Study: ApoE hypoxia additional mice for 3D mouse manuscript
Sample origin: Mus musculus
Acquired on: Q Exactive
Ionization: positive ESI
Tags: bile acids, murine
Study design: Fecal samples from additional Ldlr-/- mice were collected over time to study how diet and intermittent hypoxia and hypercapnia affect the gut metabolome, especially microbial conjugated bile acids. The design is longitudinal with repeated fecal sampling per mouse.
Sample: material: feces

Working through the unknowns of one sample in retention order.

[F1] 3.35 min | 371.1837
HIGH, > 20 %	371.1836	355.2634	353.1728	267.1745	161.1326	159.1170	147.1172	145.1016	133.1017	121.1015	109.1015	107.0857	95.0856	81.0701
Neutral losses: H2O to 353.1728. Small ions: 161.1326 C12H17+, 159.1170 C12H15+, 147.1172 C11H15+, 145.1016 C11H13+, 133.1017 C10H13+, 121.1015 C9H13+, 109.1015 C8H13+, 107.0857 C8H11+, 95.0856 C7H11+, 81.0701 C6H9+.

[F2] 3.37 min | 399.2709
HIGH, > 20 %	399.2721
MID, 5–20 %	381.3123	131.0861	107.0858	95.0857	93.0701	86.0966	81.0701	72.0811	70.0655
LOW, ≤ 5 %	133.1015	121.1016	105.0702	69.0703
Small ions: 133.1015 C10H13+, 131.0861 C10H11+, 121.1016 C9H13+, 107.0858 C8H11+, 105.0702 C8H9+, 95.0857 C7H11+, 93.0701 C7H9+, 86.0966 C5H12N+, 81.0701 C6H9+, 72.0811 C4H10N+, 70.0655 C4H8N+, 69.0703 C5H9+.

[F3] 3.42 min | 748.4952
HIGH, > 20 %	748.4973 [precursor]	373.2743 [C24H37O3+]	355.2642 [C24H35O2+]	320.1242	301.1549 [C17H21N2O3+]	263.1028	159.0918 [C10H11N2+]	120.0812 [C8H10N+]	86.0966 [C5H12N+]	72.0811 [C4H10N+]	70.0654 [C4H8N+]
MID, 5–20 %	405.2131	318.1815 [C17H24N3O3+]	110.0715 [C5H8N3+]
Ion C36H67N7NaO8+, likely [M+Na]+ of C36H67N7O8; structure open. Another ion of the same compound would help confirm this.
